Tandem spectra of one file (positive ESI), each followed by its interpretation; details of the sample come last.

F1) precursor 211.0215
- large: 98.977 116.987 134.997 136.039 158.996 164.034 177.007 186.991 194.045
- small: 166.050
The ion is C7H8NaO6+. Another ion of the same compound would help confirm this. Some main peaks are unassigned, so the spectrum may be mixed. It comes off at 0.8 min.

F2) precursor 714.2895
- large: 166.088 216.123 [C10H18NO4+] 339.134 [C19H19N2O4+] 353.113 [C19H17N2O5+] 355.128 367.129 [C20H19N2O5+] 488.190 520.218 [C26H34NO10+] 682.260 [C34H40N3O12+ loss of CH4O] 683.264
Ion C35H44N3O13+, likely [M+H]+ of C35H43N3O13; structure open. This scan alone may not settle the call. (p = 0.74). It comes off at 2.7 min.

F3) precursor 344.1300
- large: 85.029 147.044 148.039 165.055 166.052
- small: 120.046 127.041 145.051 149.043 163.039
Small ions: 85.029 C4H5O2+. Formula candidates: C19H19FNO4+ (79% of fragment height). It comes off at 1.7 min.

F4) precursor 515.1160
- large: 177.057 249.052 [C14H10NaO3+] 267.063 [C14H12NaO4+] 271.042 [C9H12NaO8+] 289.054 [C9H14NaO9+] 407.067 471.124 515.116 [C23H24NaO12+ (precursor)]
- small: 91.056 472.139
Ion C23H24NaO12+, likely [M+Na]+ of C23H24O12; structure open. Class: Organooxygen compounds. Another ion of the same compound would help confirm this. (p = 0.93). It comes off at 3.3 min.

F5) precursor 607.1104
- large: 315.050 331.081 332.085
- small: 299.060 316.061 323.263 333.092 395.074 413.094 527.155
Formula candidates: C27H27O14S+ (80% of fragment height). The first would be C27H26O14S as [M+H]+. Under C27H27O14S+: fragments: 527.155 C27H27O11+, 395.074 C25H15O3S+, 315.050 C16H11O7+, 299.060 C13H15O6S+. It comes off at 3.4 min.

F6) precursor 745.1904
- large: 147.044 [C9H7O2+] 169.028 177.054 [C10H9O3+] 215.056 [C9H11O6+] 231.011 [C6H8NaO8+] 377.048 [C15H14NaO10+] 377.086 378.095 391.100 [C17H20NaO9+] 392.102
Best ion formula, uncertain: C33H38NaO18+. This scan alone may not settle the call. (p = 0.67). It comes off at 1.8 min.

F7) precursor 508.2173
- large: 148.054 149.060 [C9H9O2+] 177.055 [C10H9O3+] 191.070 [C11H11O3+] 209.081 [C11H13O4+] 237.076 [C12H13O5+] 238.083 [C12H14O5+•] 317.065 [C16H13O7+] 318.069 319.070
Ion C25H34NO10+, likely [M+NH4]+ of C25H30O10; structure open. (p = 0.76). It comes off at 3.0 min.

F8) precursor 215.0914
- large: 83.050 87.045 101.061 111.044 [C6H7O2+] 129.055 [C6H9O3+ loss of C4H6O2] 155.070 [C8H11O3+ loss of C2H4O2] 173.081 [C8H13O4+ loss of C2H2O] 215.095
- small: 127.077 199.099
Best ion formula, uncertain: C10H15O5+. (p = 0.79). It comes off at 0.2 min.

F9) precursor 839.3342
- large: 166.086 [C9H12NO2+] 337.118 [C19H17N2O4+] 355.128 [C19H19N2O5+] 357.145 [C19H21N2O5+] 369.143 520.208 [C28H30N3O7+] 521.211 522.223 523.227 684.276
Best ion formula, uncertain: C41H51N4O15+. (p = 0.72). It comes off at 2.6 min.

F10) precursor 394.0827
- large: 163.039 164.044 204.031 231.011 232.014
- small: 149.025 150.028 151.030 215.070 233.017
Formula candidates: C18H17N3NaO4S+ (92% of fragment height). It comes off at 1.6 min.

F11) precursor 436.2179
- large: 104.993 149.023 [C8H5O3+] 169.050 [C8H9O4+] 285.105 324.114 333.133 [C18H21O6+] 351.143 [C18H23O7+ loss of CH11NO3] 352.147 383.175 401.179
Best ion formula, uncertain: C19H34NO10+. (p = 0.78). It comes off at 3.5 min.

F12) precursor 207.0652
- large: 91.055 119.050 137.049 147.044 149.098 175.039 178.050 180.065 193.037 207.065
Best ion formula, uncertain: C11H11O4+. Possibly formed in the source. Some main peaks are unassigned, so the spectrum may be mixed. It comes off at 1.8 min.

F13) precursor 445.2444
- large: 81.034 [C5H5O+] 81.071 [C6H9+] 85.030 95.086 [C7H11+] 109.029 [C6H5O2+] 109.101 [C8H13+] 123.117 [C9H15+] 127.039 [C6H7O3+] 179.179 [C13H23+] 231.050 [C9H11O7+]
Ion C22H37O9+, likely [M+H]+ of C22H36O9; structure open. (p = 0.77). It comes off at 3.0 min.

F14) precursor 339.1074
- large: 147.044 [C9H7O2+] 148.049 152.073 164.071 179.034 [C9H7O4+]
- small: 91.055 119.051 136.077 182.083 303.139
Tentatively 4-P-Coumaroylquinic acid, O=C(C=Cc1ccc(O)cc1)OC1C(O)CC(O)(C(=O)O)CC1O or a related isomer (C16H18O8, [M+H]+). Another ion of the same compound would help confirm this. (p = 0.62). It comes off at 1.4 min.

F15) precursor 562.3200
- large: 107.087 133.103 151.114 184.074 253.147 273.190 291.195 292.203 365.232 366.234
Unassigned. It comes off at 4.2 min.

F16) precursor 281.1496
- large: 235.144 [C13H19N2O2+ loss of CH2O2] 281.149 [C14H21N2O4+ (precursor)]
- small: 107.049 [C7H7O+] 133.067 134.060 [C8H8NO+] 139.003 148.076 [C9H10NO+] 157.013 176.073 236.147
Best ion formula, uncertain: C14H21N2O4+. This scan alone may not settle the call. (p = 0.79). It comes off at 0.8 min.

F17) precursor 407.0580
- large: 85.066 145.028 [C9H5O2+] 177.055 [C10H9O3+] 199.036 [C10H8NaO3+] 200.040 208.064 209.064 209.117 227.128 231.011 [C6H8NaO8+]
Tentatively 2-Feruloylhydroxycitric acid, COc1cc(C=CC(=O)OC(C(=O)O)C(O)(CC(=O)O)C(=O)O)ccc1O or a related isomer (C16H16O11, [M+Na]+). (p = 0.51). It comes off at 2.0 min.
Candidates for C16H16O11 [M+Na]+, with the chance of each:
- 2-Feruloylhydroxycitric acid, COc1cc(C=CC(=O)OC(C(=O)O)C(O)(CC(=O)O)C(=O)O)ccc1O, p=0.38
- none of these, p=0.62

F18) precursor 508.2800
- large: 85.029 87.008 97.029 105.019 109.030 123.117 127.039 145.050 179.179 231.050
Small ions: 123.117 C9H15+, 105.019 C3H5O4+, 97.029 C5H5O2+, 87.008 C3H3O3+, 85.029 C4H5O2+. It comes off at 3.7 min.

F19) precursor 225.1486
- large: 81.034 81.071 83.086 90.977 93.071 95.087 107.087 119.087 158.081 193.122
The ion is C13H21O3+. This scan alone may not settle the call. Some main peaks are unassigned, so the spectrum may be mixed. It comes off at 4.2 min.

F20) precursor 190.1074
- large: 87.045 [C4H7O2+] 105.963 116.966 130.086 [C6H12NO2+ loss of C2H4O2] 139.982 167.979 190.108 [C8H16NO4+ (precursor)]
- small: 88.049 111.046 167.965
Best ion formula, uncertain: C8H16NO4+. This scan alone may not settle the call. (p = 0.90). It comes off at 2.2 min.

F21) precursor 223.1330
- large: 85.029 [C4H5O2+] 93.070 [C7H9+] 107.086 [C8H11+] 123.117 [C9H15+] 135.117 [C10H15+ loss of C3H4O3] 137.096 [C9H13O+ loss of C4H6O2] 155.975 177.127 [C12H17O+ loss of CH2O2] 200.972 223.133 [C13H19O3+ (precursor)]
Ion C13H19O3+, likely [M+H]+ of C13H18O3; structure open. (p = 0.85). It comes off at 2.5 min.

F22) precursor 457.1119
- large: 91.055 [C7H7+] 245.049 335.092 [C20H15O5+] 336.100 [C20H16O5+•] 353.102 [C20H17O6+]
- small: 92.059 123.118 257.085 293.084 299.060
Best ion formula, uncertain: C23H21O10+. This scan alone may not settle the call. (p = 0.78). It comes off at 3.3 min.

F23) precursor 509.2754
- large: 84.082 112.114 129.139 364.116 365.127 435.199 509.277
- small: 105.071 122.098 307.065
Small ions: 129.139 C7H17N2+. It comes off at 0.8 min.

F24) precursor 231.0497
- large: 81.034 [C5H5O+] 85.029 [C4H5O2+] 87.045 [C4H7O2+] 127.039 [C6H7O3+] 158.997 164.034 172.097
- small: 97.030 99.044 [C5H7O2+] 109.030
Best ion formula, uncertain: C9H11O7+. (p = 0.66). It comes off at 0.8 min.
Candidates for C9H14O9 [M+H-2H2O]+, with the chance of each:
- O=C(O)CC(=O)OCC1OC(O)C(O)C(O)C1O, p=0.43
- none of these, p=0.57

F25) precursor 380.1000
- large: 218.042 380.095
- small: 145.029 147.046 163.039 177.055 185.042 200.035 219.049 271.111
Unknown. It comes off at 1.9 min.

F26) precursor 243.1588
- large: 81.034 [C5H5O+] 83.086 [C6H11+] 95.050 [C6H7O+] 111.081 [C7H11O+] 147.119 157.103 175.112 [C12H15O+ loss of CH8O3] 193.125 194.129 211.133 [C12H19O3+ loss of CH4O]
Ion C13H23O4+, likely [M+H]+ of C13H22O4; structure open. (p = 0.96). It comes off at 3.8 min.

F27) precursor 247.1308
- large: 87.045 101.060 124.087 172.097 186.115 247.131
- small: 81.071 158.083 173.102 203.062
The ion is C13H20NaO3+. Another ion of the same compound would help confirm this. It comes off at 4.3 min.

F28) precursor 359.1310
- large: 315.142 [C13H24NaO7+ loss of CO2] 359.131 [C14H24NaO9+ (precursor)]
- small: 85.030 212.261 271.043 [C9H12NaO8+ loss of C5H12O] 276.163 277.167 294.175 303.053 316.147
Ion C14H24NaO9+, likely [M+Na]+ of C14H24O9; structure open. Class: Fatty Acyls. This scan alone may not settle the call. (p = 0.92). It comes off at 2.6 min.

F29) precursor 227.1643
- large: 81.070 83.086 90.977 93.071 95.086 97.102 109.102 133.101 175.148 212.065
The ion is C13H23O3+. This scan alone may not settle the call. It comes off at 4.1 min.

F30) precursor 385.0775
- large: 145.028 [C9H5O2+] 177.055 [C10H9O3+] 178.061
- small: 85.029 89.040 102.093 117.034 [C8H5O+] 146.034 149.061 179.035
Ion C16H17O11+, likely [M+H]+ of C16H16O11; structure open. Another ion of the same compound would help confirm this. (p = 0.79). It comes off at 2.1 min.

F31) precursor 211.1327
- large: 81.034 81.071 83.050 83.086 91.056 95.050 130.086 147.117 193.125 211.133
Ion C12H19O3+, likely [M+H]+ of C12H18O3; structure open. It comes off at 3.8 min.

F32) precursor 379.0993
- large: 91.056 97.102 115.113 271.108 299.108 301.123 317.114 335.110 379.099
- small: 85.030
Best ion formula, uncertain: C16H20NaO9+. It comes off at 2.2 min.

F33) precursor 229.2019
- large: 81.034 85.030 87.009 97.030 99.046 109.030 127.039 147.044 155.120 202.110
The ion is C11H25N4O+. This scan alone may not settle the call. Some main peaks are unassigned, so the spectrum may be mixed. It comes off at 2.3 min.

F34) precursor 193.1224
- large: 81.034 [C5H5O+] 95.051 119.049 [C8H7O+ loss of C4H10O] 120.053 135.044 [C8H7O2+ loss of C4H10] 193.125 [C12H17O2+ (precursor)]
- small: 105.070 [C8H9+ loss of C4H8O2] 107.961 109.959 133.065 [C9H9O+ loss of C3H8O]
The ion is C12H17O2+. This scan alone may not settle the call. (p = 0.97). It comes off at 3.9 min.

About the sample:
Organism or sample type: Zea mays
Acquired on: Q-Exactive
Method: Q-Exactive LC-MS/MS
Health: healthy
Project: 3D-Maize I
Keywords: Maize, Metabolomics, LC-MS/MS
